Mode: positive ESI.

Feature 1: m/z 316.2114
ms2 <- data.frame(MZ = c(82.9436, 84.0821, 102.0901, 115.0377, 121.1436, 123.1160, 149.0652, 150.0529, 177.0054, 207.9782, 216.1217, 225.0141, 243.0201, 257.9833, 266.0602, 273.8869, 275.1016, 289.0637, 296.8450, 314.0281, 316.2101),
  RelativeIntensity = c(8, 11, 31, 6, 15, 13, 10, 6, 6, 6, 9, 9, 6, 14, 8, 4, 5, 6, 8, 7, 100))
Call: Tentative composition C16H30NO5+. A better scan would help confirm this. It comes off at 1.9 min.

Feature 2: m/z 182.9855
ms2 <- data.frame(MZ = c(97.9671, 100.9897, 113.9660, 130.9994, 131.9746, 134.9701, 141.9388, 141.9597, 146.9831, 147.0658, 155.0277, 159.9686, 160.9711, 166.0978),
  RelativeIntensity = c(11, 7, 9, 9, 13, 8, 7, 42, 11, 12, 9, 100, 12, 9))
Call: Likely inorganic or metal-containing ion. It comes off at 1.9 min.

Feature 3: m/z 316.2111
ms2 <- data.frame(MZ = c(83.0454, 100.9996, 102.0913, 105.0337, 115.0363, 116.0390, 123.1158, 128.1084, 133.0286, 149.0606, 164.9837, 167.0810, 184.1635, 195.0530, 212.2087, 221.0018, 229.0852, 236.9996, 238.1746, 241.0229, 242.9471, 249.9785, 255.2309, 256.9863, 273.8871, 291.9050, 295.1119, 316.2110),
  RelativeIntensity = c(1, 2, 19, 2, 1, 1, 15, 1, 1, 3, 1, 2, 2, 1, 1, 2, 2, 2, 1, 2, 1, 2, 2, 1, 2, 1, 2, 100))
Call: Tentative composition C16H30NO5+. A better scan would help confirm this. It comes off at 2.0 min.
Peaks:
  102.0913: C5H12NO+
  105.0337: C7H5O+
  123.1158: C9H15+
  133.0286: C8H5O2+
  149.0606: C9H9O2+
  316.2110: C16H30NO5+ precursor
Possible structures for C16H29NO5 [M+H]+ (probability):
  COC(=O)CCC(=O)OCCN1C(C)(C)CC(O)CC1(C)C (0.15)
  C=C(CC(=O)OC)OOCCN1C(C)(C)CC(O)CC1(C)C (0.10)
  none of these (0.75)

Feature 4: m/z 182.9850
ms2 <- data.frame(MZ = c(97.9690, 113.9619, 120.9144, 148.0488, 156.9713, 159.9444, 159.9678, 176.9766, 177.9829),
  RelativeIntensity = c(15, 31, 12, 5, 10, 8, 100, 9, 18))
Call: Likely inorganic or metal-containing ion. It comes off at 2.0 min.

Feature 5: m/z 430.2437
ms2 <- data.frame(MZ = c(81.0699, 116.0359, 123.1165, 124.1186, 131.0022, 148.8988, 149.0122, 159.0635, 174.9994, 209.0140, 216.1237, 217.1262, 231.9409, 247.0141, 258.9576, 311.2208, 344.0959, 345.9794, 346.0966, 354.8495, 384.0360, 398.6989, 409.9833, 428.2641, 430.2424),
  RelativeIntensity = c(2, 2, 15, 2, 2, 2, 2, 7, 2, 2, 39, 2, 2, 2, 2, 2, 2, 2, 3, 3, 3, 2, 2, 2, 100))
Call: [M+H]+ of C21H35NO8; best candidate, uncertain: COC(=O)CCC(=O)OCCN1C(C)(C)CC(OC(=O)CCC(=O)OC)CC1(C)C. A better scan would help confirm this. It comes off at 2.3 min.
Peaks:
  81.0699: C6H9+
  123.1165: C9H15+
  216.1237: C10H18NO4+
  311.2208: C18H31O4+
  430.2424: C21H36NO8+ precursor
Possible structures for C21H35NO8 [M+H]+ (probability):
  COC(=O)CCC(=O)OCCN1C(C)(C)CC(OC(=O)CCC(=O)OC)CC1(C)C (0.63)
  none of these (0.37)

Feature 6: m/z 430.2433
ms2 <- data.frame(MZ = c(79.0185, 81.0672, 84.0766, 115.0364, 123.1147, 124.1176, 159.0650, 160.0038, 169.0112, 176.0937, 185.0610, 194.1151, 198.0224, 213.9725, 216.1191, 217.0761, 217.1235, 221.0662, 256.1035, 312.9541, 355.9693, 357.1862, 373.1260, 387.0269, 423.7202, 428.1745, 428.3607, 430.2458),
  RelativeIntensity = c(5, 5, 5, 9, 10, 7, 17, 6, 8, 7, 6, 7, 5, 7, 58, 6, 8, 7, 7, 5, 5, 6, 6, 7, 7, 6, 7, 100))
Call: Tentative composition C21H36NO8+. It comes off at 2.3 min.

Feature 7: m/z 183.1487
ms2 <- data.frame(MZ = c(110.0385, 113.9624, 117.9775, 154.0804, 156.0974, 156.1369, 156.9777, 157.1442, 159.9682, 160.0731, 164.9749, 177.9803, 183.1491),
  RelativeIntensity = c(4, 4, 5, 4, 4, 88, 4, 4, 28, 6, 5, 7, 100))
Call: C10H19N2O+; most likely C10H18N2O as [M+H]+. No structure assigned. A better scan would help confirm this. It comes off at 2.5 min.
Peaks:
  156.1369: C9H18NO+ (HCN lost)
  183.1491: C10H19N2O+ precursor

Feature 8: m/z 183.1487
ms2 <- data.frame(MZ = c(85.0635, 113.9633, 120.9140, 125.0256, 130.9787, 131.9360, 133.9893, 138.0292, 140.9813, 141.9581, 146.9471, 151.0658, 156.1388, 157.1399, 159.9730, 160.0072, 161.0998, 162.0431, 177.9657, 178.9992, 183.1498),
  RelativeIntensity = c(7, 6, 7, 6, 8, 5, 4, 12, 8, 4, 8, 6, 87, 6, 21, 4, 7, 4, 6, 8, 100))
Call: C10H19N2O+; most likely C10H18N2O as [M+H]+. No structure assigned. A better scan would help confirm this. It comes off at 2.6 min.
Peaks:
  85.0635: C5H9O+ (C5H10N2 lost)
  156.1388: C9H18NO+ (HCN lost)
  183.1498: C10H19N2O+ precursor

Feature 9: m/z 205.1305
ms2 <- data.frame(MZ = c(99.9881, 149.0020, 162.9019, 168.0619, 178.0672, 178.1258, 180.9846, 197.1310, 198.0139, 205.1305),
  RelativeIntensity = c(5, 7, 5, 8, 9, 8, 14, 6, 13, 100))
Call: Ion formula C10H18N2NaO+; adduct and structure open. A better scan would help confirm this. It comes off at 2.6 min.

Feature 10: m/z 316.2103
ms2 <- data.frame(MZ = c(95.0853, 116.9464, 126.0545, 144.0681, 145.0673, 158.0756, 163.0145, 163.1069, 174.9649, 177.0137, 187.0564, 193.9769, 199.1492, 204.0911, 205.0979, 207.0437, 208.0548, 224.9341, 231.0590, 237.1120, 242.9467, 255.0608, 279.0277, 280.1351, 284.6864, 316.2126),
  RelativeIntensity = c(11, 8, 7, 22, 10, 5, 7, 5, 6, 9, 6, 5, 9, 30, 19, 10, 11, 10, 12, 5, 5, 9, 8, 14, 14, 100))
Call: Tentative composition C16H30NO5+. A better scan would help confirm this. Some main peaks are unassigned, so the spectrum may be mixed. It comes off at 2.7 min.

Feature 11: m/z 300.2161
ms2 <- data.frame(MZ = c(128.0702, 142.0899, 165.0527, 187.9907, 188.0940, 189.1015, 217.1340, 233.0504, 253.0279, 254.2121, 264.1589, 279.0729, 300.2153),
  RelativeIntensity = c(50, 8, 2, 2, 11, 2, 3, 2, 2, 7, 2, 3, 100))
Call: C16H30NO4+; most likely C16H29NO4 as [M+H]+. No structure assigned. A better scan would help confirm this. It comes off at 2.8 min.
Peaks:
  128.0702: C6H10NO2+
  254.2121: C15H28NO2+ (CH2O2 lost)
  300.2153: C16H30NO4+ precursor

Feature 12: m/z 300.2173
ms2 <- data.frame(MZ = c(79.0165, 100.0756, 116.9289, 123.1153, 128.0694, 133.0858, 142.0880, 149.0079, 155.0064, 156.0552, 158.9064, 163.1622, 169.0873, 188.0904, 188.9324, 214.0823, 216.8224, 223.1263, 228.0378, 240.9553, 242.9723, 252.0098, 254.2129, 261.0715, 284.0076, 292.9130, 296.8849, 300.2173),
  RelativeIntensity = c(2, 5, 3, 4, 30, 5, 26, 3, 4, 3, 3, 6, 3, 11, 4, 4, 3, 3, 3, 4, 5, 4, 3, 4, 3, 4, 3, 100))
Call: C16H30NO4+; most likely C16H29NO4 as [M+H]+. No structure assigned. It comes off at 2.8 min.

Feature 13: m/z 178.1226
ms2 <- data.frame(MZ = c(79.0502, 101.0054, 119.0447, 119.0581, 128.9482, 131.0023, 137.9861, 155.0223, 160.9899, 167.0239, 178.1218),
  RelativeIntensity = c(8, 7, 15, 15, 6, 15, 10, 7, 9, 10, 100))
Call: Ion formula C11H16NO+; adduct and structure open. A better scan would help confirm this. It comes off at 3.0 min.

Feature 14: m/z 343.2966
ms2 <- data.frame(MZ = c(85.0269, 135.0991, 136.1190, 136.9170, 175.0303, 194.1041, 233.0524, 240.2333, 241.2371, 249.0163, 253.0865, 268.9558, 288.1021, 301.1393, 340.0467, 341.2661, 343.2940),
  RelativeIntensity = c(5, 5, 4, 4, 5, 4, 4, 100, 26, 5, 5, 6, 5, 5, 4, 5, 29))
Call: Tentative composition C19H39N2O3+. It comes off at 3.1 min.
Peaks:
  240.2333: C15H30NO+
  343.2940: C19H39N2O3+ precursor

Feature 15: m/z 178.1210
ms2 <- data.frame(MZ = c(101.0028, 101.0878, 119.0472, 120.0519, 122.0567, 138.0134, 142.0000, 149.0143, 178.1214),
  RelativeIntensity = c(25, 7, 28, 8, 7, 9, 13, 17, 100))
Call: Ion formula C11H16NO+; adduct and structure open. A better scan would help confirm this. It comes off at 3.1 min.

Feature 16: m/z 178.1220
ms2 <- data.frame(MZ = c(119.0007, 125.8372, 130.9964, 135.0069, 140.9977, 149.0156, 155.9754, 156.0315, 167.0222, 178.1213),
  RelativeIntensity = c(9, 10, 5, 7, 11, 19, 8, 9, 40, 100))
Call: Tentative composition C11H16NO+. A better scan would help confirm this. It comes off at 3.3 min.

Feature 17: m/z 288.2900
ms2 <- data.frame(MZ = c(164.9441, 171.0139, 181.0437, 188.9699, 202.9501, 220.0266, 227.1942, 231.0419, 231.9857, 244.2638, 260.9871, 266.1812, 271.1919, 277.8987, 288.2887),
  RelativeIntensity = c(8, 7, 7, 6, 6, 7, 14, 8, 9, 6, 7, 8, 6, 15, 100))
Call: Ion formula C17H38NO2+; adduct and structure open. A better scan would help confirm this. It comes off at 3.3 min.

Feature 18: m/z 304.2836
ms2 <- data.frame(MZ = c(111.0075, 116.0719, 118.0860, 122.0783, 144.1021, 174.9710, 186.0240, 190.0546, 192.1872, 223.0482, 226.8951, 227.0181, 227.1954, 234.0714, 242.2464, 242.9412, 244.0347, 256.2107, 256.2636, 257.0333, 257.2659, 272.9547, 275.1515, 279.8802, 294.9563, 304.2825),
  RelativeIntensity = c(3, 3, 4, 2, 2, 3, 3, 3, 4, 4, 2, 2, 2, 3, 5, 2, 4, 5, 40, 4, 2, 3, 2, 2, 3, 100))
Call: Tentative composition C17H38NO3+. It comes off at 3.3 min.
Peaks:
  118.0860: C5H12NO2+
  144.1021: C7H14NO2+
  242.2464: C15H32NO+ (C2H6O2 lost)
  256.2636: C16H34NO+ (CH4O2 lost)
  304.2825: C17H38NO3+ precursor

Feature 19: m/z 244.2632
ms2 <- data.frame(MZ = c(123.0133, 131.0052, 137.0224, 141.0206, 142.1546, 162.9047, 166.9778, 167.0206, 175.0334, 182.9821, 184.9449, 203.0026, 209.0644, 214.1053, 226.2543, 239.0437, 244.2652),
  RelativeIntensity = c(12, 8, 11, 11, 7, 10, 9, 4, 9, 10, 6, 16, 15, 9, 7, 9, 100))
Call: Tentative composition C15H34NO+. A better scan would help confirm this. It comes off at 3.4 min.

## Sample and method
Organism: Mus musculus
Acquired on: maXis
Dataset: CalTech murine model autism study
MassIVE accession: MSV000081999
